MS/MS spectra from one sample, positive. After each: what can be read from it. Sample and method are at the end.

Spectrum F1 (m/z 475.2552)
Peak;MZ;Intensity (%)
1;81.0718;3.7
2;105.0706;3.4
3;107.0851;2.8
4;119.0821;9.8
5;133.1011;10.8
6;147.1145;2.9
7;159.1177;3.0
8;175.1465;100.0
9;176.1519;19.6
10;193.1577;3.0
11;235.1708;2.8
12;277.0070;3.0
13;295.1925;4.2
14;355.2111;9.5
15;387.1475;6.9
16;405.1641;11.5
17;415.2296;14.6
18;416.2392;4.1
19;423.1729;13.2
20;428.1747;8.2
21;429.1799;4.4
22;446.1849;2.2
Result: Ion formula probably C23H39O10+. This ion alone may not settle the call. Eluted at 5.4 min.

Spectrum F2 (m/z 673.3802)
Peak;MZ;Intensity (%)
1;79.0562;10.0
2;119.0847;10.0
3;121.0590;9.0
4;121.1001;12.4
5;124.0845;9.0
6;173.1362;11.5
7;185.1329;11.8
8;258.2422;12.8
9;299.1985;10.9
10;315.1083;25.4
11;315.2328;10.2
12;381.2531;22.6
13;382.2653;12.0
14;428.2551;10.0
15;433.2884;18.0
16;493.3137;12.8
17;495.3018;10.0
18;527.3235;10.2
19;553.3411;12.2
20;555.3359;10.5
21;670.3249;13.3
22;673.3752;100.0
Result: Ion formula probably C32H58NaO13+. This scan alone may not settle the call. Eluted at 6.0 min.

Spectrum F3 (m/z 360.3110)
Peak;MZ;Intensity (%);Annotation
1;86.0603;4.8;C4H8NO+
2;102.0521;7.6;
3;102.0777;5.0;
4;121.1028;6.2;
5;178.1666;6.6;
6;179.1667;6.0;
7;219.1052;5.2;
8;247.2402;4.9;C18H31+
9;252.2665;5.3;C17H34N+
10;254.2837;4.6;C17H36N+
11;264.2689;44.9;C18H34N+
12;265.2520;9.4;C18H33O+
13;266.2511;6.0;
14;282.2787;65.8;C18H36NO+
15;283.2848;20.3;
16;300.2922;10.2;
17;301.2856;5.8;
18;306.2714;11.0;
19;324.2871;25.6;C20H38NO2+
20;342.2995;100.0;C20H40NO3+
21;343.3046;24.2;
22;360.3106;33.9;C20H42NO4+ precursor
Result: Tentatively the lipid Cer 20:0;O3 (C20H41NO4, [M+H]+). (p = 0.63). Eluted at 6.0 min.

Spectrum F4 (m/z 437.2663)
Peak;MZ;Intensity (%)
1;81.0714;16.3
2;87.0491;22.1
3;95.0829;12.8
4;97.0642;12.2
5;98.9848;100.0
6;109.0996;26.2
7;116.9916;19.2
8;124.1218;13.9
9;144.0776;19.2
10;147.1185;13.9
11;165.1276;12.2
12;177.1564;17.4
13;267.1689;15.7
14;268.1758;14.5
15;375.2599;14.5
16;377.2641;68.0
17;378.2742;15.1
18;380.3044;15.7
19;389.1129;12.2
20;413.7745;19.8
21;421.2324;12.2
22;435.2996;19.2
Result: Ion formula probably C21H42O7P+. Eluted at 7.4 min.

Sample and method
Organism or sample type: Homo sapiens
MS platform: maXis
Study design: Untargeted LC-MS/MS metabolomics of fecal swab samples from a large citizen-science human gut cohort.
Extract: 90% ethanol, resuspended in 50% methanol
Clinical group: unhealthy (not otherwise specified)
Material: feces
Data set: AmericanGut3K dataset
Repository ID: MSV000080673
